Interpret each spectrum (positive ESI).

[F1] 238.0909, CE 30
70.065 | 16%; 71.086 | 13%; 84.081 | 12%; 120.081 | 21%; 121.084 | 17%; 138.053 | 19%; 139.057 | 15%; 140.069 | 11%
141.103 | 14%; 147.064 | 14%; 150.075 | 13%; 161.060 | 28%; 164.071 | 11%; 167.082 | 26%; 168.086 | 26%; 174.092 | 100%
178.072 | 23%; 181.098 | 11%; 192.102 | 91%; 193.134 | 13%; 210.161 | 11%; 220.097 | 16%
Small ions: 120.081 C8H10N+, 84.081 C5H10N+, 71.086 C5H11+, 70.065 C4H8N+. Commonly read as 120.081 (phenylalanine immonium), 70.065 (proline immonium), though other structures fit.

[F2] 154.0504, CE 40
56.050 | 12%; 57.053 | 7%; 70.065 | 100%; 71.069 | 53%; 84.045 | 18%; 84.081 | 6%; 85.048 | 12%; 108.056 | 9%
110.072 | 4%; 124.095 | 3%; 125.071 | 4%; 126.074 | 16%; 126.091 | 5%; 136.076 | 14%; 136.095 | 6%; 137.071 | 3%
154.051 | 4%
Tentative composition C7H8NO3+. (p = 0.74).
Annotated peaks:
56.050 = C3H6N+ (C4H2O3 lost)
70.065 = C4H8N+ (C3O3 lost)
84.045 = C4H6NO+ (C3H2O2 lost)
154.051 = C7H8NO3+ precursor

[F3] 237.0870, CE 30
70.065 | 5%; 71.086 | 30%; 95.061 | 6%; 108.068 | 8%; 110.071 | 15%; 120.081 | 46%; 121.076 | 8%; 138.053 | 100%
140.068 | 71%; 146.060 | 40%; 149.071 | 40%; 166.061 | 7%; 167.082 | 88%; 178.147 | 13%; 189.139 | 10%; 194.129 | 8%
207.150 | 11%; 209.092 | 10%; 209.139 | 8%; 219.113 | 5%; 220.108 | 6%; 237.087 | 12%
Tentative composition C11H13N2O4+.

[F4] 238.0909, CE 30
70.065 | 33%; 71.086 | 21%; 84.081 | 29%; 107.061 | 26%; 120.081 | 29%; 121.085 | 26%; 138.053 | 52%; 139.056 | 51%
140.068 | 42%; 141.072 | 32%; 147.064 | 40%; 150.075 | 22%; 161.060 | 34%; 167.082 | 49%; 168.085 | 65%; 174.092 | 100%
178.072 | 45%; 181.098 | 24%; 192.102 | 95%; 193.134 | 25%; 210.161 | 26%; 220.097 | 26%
Small ions: 120.081 C8H10N+, 84.081 C5H10N+, 71.086 C5H11+, 70.065 C4H8N+. Commonly read as 120.081 (phenylalanine immonium), 84.081 (lysine or pipecolate immonium), 70.065 (proline immonium), though other structures fit.

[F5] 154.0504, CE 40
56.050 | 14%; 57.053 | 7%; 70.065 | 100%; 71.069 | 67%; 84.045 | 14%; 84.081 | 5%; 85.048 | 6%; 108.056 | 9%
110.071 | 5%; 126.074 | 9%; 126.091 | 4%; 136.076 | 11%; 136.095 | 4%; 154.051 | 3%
Tentative composition C7H8NO3+. (p = 0.74).
Annotated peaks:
56.050 = C3H6N+ (C4H2O3 lost)
70.065 = C4H8N+ (C3O3 lost)
84.045 = C4H6NO+ (C3H2O2 lost)
154.051 = C7H8NO3+ precursor

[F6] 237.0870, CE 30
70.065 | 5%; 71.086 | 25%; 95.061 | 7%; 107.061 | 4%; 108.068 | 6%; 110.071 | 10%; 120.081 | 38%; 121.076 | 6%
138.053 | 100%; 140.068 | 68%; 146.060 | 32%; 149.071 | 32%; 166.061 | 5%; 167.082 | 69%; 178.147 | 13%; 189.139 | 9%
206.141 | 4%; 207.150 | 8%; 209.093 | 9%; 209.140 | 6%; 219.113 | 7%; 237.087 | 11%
Tentative composition C11H13N2O4+.

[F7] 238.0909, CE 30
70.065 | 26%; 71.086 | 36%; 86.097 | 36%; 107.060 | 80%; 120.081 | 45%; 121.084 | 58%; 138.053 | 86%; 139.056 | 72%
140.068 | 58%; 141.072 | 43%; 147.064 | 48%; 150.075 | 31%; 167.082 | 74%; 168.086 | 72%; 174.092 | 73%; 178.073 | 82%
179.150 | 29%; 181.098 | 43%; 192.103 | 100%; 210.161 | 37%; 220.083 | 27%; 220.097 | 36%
Small ions: 120.081 C8H10N+, 86.097 C5H12N+, 71.086 C5H11+, 70.065 C4H8N+. Commonly read as 120.081 (phenylalanine immonium), 86.097 (leucine or isoleucine immonium), 70.065 (proline immonium), though other structures fit.

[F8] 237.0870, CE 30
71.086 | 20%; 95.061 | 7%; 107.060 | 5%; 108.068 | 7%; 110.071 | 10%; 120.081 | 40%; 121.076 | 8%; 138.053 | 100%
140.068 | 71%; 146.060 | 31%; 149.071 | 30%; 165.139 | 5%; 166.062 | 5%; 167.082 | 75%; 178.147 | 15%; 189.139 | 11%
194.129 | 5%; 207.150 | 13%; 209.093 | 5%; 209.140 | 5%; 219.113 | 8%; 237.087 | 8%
Ion formula C11H13N2O4+; adduct and structure open. This scan alone may not settle the call.

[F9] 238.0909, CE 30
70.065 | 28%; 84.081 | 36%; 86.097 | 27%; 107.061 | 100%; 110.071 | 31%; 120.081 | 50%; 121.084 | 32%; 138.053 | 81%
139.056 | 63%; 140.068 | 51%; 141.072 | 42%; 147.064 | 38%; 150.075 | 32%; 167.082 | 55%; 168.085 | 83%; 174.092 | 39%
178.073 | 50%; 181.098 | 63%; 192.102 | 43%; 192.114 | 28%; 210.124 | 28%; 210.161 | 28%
Tentative composition C11H13N2O4+. The selected precursor is its M+1 isotope peak.

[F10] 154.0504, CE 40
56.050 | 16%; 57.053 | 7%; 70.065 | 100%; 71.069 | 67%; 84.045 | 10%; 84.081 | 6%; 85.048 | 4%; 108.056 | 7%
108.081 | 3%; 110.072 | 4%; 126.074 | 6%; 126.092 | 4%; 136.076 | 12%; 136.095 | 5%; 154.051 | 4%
Tentative composition C7H8NO3+. (p = 0.74).
Annotated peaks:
56.050 = C3H6N+ (C4H2O3 lost)
70.065 = C4H8N+ (C3O3 lost)
84.045 = C4H6NO+ (C3H2O2 lost)
154.051 = C7H8NO3+ precursor

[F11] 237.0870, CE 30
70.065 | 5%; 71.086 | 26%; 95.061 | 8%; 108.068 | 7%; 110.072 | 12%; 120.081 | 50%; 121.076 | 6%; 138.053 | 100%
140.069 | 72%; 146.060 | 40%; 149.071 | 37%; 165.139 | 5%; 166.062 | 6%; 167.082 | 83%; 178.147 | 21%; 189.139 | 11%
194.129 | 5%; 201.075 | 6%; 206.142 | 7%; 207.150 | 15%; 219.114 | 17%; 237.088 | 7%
Tentative composition C11H13N2O4+.

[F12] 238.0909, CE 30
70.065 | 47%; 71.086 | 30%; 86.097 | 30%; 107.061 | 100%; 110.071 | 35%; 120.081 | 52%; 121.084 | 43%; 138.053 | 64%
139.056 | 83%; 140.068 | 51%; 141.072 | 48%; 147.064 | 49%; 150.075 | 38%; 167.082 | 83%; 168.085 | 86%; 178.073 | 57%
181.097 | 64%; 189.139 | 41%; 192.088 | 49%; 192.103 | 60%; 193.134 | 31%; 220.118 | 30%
Tentative composition C11H13N2O4+. The selected precursor is its M+1 isotope peak.

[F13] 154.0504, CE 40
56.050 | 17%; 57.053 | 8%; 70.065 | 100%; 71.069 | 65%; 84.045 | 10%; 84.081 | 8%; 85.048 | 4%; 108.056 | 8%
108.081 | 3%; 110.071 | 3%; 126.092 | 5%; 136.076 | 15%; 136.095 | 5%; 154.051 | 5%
Tentative composition C7H8NO3+. (p = 0.74).
Annotated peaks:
56.050 = C3H6N+ (C4H2O3 lost)
70.065 = C4H8N+ (C3O3 lost)
84.045 = C4H6NO+ (C3H2O2 lost)
154.051 = C7H8NO3+ precursor

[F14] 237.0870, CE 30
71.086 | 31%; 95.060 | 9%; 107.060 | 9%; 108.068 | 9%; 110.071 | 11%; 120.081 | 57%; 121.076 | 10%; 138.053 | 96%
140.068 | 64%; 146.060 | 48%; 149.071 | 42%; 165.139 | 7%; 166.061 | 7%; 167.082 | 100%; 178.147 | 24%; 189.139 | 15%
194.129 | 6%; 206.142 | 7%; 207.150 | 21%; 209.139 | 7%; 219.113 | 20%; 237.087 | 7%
Ion formula C11H13N2O4+; adduct and structure open. This scan alone may not settle the call.

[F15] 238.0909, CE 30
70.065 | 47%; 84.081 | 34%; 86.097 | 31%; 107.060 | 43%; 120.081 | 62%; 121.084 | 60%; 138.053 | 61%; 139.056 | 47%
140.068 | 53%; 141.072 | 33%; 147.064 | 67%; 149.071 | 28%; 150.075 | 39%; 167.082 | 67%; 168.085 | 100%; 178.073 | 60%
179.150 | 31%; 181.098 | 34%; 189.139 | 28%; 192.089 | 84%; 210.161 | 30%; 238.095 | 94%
Tentative composition C11H13N2O4+. The selected precursor is its M+1 isotope peak.

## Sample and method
Species: Bacteroides uniformis
MS platform: Thermo Orbitrap Exploris 480
Study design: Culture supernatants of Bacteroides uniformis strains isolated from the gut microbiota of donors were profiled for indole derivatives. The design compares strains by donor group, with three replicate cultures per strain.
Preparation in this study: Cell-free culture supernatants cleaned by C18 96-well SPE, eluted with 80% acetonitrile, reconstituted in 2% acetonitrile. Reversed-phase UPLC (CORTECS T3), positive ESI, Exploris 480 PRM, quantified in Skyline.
Sample: strain: strain D8; medium: tryptic soy broth; material: culture supernatant; sample source: Human gut bacteria
Data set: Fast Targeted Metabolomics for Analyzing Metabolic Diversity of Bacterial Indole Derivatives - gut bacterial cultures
